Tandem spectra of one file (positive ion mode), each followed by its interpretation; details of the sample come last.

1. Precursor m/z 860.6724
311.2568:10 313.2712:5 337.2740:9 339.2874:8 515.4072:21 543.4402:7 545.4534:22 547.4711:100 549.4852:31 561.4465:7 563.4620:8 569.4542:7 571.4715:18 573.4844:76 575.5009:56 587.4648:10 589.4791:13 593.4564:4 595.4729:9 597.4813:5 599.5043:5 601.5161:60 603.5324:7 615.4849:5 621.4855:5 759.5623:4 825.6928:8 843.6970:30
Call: Tentative composition C55H90NO6+. Observed at 9.2 min.
Assigned peaks: m/z 621.4855 C41H65O4+; m/z 603.5324 C39H71O4+; m/z 601.5161 C39H69O4+; m/z 599.5043 C39H67O4+; m/z 595.4729 C39H63O4+; m/z 593.4564 C39H61O4+; m/z 589.4791 C37H65O5+; m/z 587.4648 C37H63O5+; m/z 575.5009 C37H67O4+; m/z 573.4844 C37H65O4+; m/z 571.4715 C37H63O4+; m/z 569.4542 C37H61O4+; m/z 549.4852 C35H65O4+; m/z 547.4711 C35H63O4+; m/z 545.4534 C35H61O4+; m/z 543.4402 C35H59O4+; m/z 515.4072 C33H55O4+; m/z 339.2874 C21H39O3+; m/z 337.2740 C21H37O3+; m/z 311.2568 C19H35O3+

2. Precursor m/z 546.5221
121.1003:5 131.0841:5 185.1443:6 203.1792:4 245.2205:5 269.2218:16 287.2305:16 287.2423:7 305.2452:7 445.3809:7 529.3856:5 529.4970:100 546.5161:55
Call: Precursor loses NH3 to 529.4970. Ranked ion formulas (unconfirmed): C36H68NO2+ 0.75. Assuming C36H68NO2+: fragments: 529.4970 C36H65O2+, 203.1792 C15H23+, 121.1003 C9H13+. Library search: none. Observed at 9.2 min.

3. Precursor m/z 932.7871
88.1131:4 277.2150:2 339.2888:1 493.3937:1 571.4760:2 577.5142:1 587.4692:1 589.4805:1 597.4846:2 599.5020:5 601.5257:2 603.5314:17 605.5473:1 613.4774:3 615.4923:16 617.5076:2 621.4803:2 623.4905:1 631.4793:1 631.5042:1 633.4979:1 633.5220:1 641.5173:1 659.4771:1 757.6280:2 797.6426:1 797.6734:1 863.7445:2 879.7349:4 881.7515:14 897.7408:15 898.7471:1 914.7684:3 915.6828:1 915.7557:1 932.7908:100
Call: The ion is C57H106NO8+. Observed at 9.2 min.

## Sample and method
Organism: Mus musculus
Sample metadata: genotype: db/db; material: kidney; enos background: +/+; health: diabetic
Project: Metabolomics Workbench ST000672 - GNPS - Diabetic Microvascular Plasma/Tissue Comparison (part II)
